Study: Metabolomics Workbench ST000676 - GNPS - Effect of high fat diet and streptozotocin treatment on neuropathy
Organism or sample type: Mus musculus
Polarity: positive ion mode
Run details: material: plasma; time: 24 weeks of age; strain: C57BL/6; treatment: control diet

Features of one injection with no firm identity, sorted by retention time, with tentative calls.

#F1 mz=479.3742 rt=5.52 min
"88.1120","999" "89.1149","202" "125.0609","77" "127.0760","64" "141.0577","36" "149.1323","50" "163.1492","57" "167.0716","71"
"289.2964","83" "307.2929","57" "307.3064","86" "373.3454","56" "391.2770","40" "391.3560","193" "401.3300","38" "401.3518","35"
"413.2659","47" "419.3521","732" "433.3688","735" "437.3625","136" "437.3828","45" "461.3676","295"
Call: Losses from the precursor: C2H2O to 437.3625, CH2O2 to 433.3688, C2H4O2 to 419.3521. By mass alone: 149.1323 C11H17+, 127.0760 C7H11O2+, 88.1120 C5H14N+. Formula: undetermined. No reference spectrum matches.

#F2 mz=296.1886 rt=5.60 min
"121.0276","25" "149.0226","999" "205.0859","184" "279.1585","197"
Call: Tentatively Dibutyl phthalate, CCCCOC(=O)c1ccccc1C(=O)OCCCC or a related isomer (C16H22O4, [M+NH4]+). This scan alone may not settle the call.
Peak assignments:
- m/z 149.0226 C8H5O3+
- m/z 279.1585 C16H23O4+ loss of NH3
Possible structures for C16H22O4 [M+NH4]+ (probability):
- Dibutyl phthalate, CCCCOC(=O)c1ccccc1C(=O)OCCCC (65%)
- not listed (35%)

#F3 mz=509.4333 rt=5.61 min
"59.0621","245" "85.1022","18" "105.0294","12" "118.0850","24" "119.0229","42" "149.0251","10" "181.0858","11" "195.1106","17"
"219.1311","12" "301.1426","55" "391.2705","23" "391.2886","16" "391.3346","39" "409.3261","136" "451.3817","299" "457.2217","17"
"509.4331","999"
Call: By mass alone: 118.0850 C5H12NO2+, 85.1022 C6H13+. Formula: undetermined. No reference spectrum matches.

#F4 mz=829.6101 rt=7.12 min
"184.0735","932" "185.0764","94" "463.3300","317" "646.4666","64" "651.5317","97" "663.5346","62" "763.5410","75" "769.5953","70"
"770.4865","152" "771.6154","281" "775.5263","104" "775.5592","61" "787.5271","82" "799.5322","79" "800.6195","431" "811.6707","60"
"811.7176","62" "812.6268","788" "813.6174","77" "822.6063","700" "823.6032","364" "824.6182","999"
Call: Best ion formula, uncertain: C45H86N2O9P+.

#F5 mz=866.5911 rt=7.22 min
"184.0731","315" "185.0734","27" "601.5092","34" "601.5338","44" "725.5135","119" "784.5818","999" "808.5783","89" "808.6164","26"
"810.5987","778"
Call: Probably PS 40:2, C46H86NO10P, as [M+Na]+. Another ion of the same compound would help confirm this.

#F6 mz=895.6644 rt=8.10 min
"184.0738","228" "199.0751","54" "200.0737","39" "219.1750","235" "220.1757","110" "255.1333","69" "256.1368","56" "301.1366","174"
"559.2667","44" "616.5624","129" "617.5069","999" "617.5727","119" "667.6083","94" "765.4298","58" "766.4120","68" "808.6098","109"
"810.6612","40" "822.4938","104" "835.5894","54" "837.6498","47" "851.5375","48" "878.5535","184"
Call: Best ion formula, uncertain: C50H97KO8P+. Another ion of the same compound would help confirm this.

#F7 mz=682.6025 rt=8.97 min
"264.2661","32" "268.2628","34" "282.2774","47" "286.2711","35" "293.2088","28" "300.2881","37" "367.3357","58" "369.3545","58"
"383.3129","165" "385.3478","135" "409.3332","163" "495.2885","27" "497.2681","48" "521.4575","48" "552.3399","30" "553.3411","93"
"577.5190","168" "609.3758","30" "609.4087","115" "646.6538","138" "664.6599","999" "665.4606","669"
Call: Composition C41H80NO6+; not identified further.

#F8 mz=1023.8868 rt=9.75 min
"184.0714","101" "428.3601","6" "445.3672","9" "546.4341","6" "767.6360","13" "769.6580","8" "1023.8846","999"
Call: Best ion formula, uncertain: C61H120N2O7P+. This scan alone may not settle the call.
Peak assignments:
- m/z 184.0714 C9H12O4+•
- m/z 767.6360 C45H88N2O5P+
- m/z 769.6580 C45H90N2O5P+
- m/z 1023.8846 precursor
Possible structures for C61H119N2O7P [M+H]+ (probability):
- CCCCCCC=CCCCCCCCCCC(=O)OC(C=CCCCCCCCCCCC)C(COP(=O)([O-])OCC[N+](C)(C)C)NC(=O)CCCCCCCCCCCCCCCCCCCCC (5%)
- CCCCCCC=CCCCCCCCCCC(=O)OC(C=CCCCCCCCCCCCCC)C(COP(=O)([O-])OCC[N+](C)(C)C)NC(=O)CCCCCCCCCCCCCCCCCCC (3%)
- not listed (92%)

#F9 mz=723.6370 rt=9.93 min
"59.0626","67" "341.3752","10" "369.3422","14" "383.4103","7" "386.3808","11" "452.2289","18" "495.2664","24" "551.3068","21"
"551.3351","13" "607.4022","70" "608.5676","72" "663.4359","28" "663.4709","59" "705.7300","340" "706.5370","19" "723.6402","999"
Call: Best ion formula, uncertain: C47H83N2O3+. Another ion of the same compound would help confirm this.

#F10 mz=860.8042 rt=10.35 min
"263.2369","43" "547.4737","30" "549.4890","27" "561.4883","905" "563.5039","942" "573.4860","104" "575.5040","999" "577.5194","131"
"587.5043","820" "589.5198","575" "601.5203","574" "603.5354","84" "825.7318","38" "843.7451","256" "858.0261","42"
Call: Best ion formula, uncertain: C55H106NO5+.
Peak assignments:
- m/z 263.2369 C18H31O+
- m/z 561.4883 C36H65O4+
- m/z 563.5039 C36H67O4+
- m/z 575.5040 C37H67O4+
- m/z 577.5194 C37H69O4+
- m/z 589.5198 C38H69O4+
- m/z 603.5354 C39H71O4+

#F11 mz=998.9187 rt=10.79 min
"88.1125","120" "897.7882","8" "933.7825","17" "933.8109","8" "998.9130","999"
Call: Best ion formula, uncertain: C64H120NO6+. This scan alone may not settle the call.
Peak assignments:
- m/z 897.7882 C58H105O6+
- m/z 998.9130 precursor

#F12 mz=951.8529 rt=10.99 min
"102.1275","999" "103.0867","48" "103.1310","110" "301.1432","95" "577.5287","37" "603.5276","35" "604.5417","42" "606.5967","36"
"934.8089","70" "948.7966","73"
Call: Best ion formula, uncertain: C61H111N2O5+. Another ion of the same compound would help confirm this.
Peak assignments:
- m/z 102.1275 C6H16N+
- m/z 103.0867 C4H11N2O+
- m/z 301.1432 C18H21O4+
- m/z 604.5417 C42H70NO+

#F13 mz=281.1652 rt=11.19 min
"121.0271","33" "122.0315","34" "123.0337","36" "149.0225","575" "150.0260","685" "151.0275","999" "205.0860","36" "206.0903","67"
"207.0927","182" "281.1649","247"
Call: Best ion formula, uncertain: C16H23O4+. The selected precursor is its M+2 isotope peak.

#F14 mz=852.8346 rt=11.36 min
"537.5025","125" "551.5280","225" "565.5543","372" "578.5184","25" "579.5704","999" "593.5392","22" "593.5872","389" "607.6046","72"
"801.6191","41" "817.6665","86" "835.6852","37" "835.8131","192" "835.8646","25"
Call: Best ion formula, uncertain: C54H110NO5+.
Peak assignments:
- m/z 565.5543 C37H73O3+
- m/z 579.5704 C38H75O3+
- m/z 593.5872 C39H77O3+
- m/z 607.6046 C40H79O3+
- m/z 835.8131 C54H107O5+ loss of NH3

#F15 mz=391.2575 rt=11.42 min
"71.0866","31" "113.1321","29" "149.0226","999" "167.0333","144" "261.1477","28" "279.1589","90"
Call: Tentative formulas, best first: C22H35N2O4+ 0.15. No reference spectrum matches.

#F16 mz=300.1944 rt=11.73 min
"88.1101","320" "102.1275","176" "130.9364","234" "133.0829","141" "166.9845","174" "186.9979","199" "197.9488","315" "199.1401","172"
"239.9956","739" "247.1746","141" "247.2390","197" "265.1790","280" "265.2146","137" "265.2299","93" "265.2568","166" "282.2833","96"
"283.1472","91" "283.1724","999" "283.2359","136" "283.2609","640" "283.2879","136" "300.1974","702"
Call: By mass alone: 102.1275 C6H16N+. Formula: undetermined. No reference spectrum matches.

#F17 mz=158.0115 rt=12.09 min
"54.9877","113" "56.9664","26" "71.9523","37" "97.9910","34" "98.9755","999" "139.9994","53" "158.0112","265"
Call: Reads as inorganic or metal-containing ion.
